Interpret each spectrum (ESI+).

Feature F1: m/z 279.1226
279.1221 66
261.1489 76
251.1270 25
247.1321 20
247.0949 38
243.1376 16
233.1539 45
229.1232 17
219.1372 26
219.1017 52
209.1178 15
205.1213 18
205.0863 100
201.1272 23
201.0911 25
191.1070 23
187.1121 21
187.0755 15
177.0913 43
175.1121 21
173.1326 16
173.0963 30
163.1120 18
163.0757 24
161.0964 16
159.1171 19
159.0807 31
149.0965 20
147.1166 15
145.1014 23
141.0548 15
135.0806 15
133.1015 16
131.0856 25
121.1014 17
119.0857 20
Small ions: 173.1326 C13H17+, 163.1120 C11H15O+, 159.1171 C12H15+, 149.0965 C10H13O+, 147.1166 C11H15+, 141.0548 C7H9O3+, 135.0806 C9H11O+, 133.1015 C10H13+, 131.0856 C10H11+, 121.1014 C9H13+, 119.0857 C9H11+. Formula: undetermined. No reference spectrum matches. RT = 469 s

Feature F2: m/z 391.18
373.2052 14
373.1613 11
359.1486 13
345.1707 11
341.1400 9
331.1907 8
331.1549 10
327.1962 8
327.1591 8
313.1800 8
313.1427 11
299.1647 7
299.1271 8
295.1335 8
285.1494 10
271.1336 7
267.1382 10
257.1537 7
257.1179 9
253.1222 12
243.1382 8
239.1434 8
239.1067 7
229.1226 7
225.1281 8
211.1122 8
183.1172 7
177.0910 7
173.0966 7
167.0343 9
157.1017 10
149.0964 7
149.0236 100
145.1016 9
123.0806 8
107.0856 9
Small ions: 149.0964 C10H13O+, 123.0806 C8H11O+, 107.0856 C8H11+. Formula: undetermined. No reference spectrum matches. RT = 479 s

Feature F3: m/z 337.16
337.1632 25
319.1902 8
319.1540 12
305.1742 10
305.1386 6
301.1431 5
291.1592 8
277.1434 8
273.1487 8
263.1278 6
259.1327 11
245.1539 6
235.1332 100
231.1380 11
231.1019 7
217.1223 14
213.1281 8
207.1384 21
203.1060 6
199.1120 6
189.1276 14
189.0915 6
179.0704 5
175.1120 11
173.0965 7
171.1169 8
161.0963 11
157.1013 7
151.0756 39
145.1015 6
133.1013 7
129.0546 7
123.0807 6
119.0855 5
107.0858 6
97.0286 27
Reads as calcium adduct ion (CaC13H31NO4S+). RT = 461 s

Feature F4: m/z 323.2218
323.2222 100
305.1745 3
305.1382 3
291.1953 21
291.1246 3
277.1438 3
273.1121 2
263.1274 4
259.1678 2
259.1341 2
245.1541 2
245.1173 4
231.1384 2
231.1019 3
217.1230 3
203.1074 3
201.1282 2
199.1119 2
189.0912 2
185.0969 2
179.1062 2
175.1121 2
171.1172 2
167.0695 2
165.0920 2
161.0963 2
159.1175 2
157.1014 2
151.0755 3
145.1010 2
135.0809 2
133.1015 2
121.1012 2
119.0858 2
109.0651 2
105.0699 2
Small ions: 159.1175 C12H15+, 135.0809 C9H11O+, 133.1015 C10H13+, 121.1012 C9H13+, 119.0858 C9H11+, 109.0651 C7H9O+, 105.0699 C8H9+. Formula: undetermined. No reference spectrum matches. RT = 447 s

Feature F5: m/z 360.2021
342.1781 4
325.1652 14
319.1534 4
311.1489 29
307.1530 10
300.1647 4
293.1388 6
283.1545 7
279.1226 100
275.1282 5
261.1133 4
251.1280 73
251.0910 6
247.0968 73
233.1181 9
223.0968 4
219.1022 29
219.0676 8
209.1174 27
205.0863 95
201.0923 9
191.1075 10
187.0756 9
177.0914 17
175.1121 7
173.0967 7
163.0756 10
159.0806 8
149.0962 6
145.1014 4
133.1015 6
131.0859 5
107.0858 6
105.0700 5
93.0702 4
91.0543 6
Reads as calcium adduct ion (CaC12H33N4O4Na+). RT = 469 s

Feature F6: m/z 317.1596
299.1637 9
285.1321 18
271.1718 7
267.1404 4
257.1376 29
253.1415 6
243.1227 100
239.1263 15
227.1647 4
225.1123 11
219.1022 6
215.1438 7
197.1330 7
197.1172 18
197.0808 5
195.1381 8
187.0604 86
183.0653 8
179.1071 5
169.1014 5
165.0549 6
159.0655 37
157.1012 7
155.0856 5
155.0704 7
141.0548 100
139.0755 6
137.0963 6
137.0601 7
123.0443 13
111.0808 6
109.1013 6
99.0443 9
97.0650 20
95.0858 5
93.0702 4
Small ions: 159.0655 C7H11O4+, 155.0704 C8H11O3+, 141.0548 C7H9O3+, 137.0963 C9H13O+, 123.0443 C7H7O2+, 111.0808 C7H11O+, 109.1013 C8H13+, 99.0443 C5H7O2+, 97.0650 C6H9O+. Formula: undetermined. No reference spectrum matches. RT = 462 s

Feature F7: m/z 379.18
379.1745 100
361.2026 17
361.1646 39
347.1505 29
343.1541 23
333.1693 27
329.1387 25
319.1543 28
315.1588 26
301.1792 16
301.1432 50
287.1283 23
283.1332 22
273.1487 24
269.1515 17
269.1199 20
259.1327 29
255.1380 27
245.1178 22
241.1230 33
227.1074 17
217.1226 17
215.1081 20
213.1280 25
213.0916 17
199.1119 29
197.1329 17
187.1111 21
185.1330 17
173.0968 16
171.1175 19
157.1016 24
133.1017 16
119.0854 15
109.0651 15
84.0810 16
Reads as calcium adduct ion (CaC16H34NO4Cl+). RT = 451 s

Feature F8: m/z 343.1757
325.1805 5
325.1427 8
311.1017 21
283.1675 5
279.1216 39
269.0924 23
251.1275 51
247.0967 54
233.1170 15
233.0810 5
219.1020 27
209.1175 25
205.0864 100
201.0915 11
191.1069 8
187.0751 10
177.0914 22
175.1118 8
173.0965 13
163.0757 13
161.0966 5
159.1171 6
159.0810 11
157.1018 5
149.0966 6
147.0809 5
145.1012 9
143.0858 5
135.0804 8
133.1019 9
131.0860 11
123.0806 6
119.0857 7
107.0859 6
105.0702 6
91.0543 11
Small ions: 159.1171 C12H15+, 149.0966 C10H13O+, 143.0858 C11H11+, 135.0804 C9H11O+, 133.1019 C10H13+, 131.0860 C10H11+, 123.0806 C8H11O+, 119.0857 C9H11+, 107.0859 C8H11+, 105.0702 C8H9+, 91.0543 C7H7+. Formula: undetermined. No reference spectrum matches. RT = 469 s

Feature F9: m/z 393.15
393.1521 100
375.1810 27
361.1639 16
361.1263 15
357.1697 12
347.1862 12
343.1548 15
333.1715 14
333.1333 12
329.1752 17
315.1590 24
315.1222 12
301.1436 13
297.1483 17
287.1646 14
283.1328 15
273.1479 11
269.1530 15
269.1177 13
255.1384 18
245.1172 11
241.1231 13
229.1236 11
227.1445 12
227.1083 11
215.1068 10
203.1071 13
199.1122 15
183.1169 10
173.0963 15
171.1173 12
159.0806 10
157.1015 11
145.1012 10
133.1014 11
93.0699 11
Reads as calcium adduct ion (CaC15H31NO6S+). RT = 451 s

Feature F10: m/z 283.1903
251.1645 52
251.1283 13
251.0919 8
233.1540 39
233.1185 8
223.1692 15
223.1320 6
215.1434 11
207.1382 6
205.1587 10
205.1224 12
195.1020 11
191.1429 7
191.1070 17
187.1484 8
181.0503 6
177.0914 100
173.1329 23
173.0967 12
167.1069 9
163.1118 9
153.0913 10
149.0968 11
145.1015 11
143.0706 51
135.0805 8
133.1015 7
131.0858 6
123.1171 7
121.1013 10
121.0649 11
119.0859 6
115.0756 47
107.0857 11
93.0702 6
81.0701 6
Small ions: 163.1118 C11H15O+, 149.0968 C10H13O+, 143.0706 C7H11O3+, 135.0805 C9H11O+, 133.1015 C10H13+, 123.1171 C9H15+, 121.1013 C9H13+, 121.0649 C8H9O+, 119.0859 C9H11+, 115.0756 C6H11O2+, 107.0857 C8H11+, 93.0702 C7H9+, 81.0701 C6H9+. Formula: undetermined. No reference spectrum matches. RT = 460 s

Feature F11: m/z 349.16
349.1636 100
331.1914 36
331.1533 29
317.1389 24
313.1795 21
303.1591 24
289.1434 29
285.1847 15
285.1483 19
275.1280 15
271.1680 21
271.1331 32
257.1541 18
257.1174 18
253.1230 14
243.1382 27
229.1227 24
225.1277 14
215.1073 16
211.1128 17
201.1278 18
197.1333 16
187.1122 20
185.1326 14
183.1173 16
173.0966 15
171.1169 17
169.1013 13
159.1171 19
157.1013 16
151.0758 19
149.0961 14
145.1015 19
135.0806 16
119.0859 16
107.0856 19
Reads as calcium adduct ion (CaC14H31NO4S+). RT = 475 s

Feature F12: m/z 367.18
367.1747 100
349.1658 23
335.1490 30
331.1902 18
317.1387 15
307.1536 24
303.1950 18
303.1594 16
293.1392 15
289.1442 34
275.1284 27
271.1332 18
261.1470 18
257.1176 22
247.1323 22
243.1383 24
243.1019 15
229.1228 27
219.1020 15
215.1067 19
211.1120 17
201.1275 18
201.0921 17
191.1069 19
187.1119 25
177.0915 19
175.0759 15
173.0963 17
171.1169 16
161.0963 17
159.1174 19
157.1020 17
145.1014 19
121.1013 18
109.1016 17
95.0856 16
Reads as calcium adduct ion (CaC18H31O5+). RT = 473 s

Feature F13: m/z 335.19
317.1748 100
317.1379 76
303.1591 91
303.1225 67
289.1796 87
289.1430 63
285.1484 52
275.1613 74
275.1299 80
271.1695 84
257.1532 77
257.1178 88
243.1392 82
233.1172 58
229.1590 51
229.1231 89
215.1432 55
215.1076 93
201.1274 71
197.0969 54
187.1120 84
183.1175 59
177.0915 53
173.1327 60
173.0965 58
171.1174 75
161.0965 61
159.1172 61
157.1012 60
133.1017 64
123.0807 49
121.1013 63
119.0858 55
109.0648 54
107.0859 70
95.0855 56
Reads as calcium adduct ion (CaC18H31O3+). RT = 479 s

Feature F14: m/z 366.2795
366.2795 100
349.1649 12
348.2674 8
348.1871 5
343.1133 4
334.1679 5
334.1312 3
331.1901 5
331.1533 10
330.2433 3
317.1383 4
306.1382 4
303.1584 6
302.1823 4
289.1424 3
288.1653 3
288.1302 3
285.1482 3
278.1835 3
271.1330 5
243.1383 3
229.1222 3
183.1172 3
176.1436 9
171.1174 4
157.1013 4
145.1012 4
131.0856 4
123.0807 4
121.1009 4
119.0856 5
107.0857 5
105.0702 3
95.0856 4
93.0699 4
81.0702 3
Small ions: 171.1174 C13H15+, 131.0856 C10H11+, 123.0807 C8H11O+, 121.1009 C9H13+, 119.0856 C9H11+, 107.0857 C8H11+, 105.0702 C8H9+, 95.0856 C7H11+, 93.0699 C7H9+, 81.0702 C6H9+. Formula: undetermined. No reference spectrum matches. RT = 456 s

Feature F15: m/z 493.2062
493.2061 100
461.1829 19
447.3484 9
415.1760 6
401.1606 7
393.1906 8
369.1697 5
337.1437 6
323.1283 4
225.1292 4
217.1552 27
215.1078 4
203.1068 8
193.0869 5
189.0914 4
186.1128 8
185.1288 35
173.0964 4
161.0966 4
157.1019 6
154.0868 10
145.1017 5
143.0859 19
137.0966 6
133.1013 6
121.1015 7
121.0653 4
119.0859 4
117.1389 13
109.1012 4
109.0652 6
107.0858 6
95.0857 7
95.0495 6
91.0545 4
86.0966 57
Small ions: 154.0868 C8H12NO2+, 143.0859 C11H11+, 137.0966 C9H13O+, 133.1013 C10H13+, 121.1015 C9H13+, 121.0653 C8H9O+, 119.0859 C9H11+, 117.1389 C6H17N2+, 109.1012 C8H13+, 109.0652 C7H9O+, 107.0858 C8H11+, 95.0857 C7H11+, 95.0495 C6H7O+, 91.0545 C7H7+, 86.0966 C5H12N+. Often a marker: 86.0966 (leucine or isoleucine immonium); isomers are possible. Formula: undetermined. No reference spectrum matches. RT = 460 s

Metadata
Source given for the study: environmental samples
Acquired on: Q Exactive
Sample metadata: material: seawater dissolved organic matter; method: C18 reverse phase, positive ESI, Q Exactive; latitude and longitude as deposited: 34.85 N, 121.42 W; extract: PPL solid-phase extraction, methanol elution
Project: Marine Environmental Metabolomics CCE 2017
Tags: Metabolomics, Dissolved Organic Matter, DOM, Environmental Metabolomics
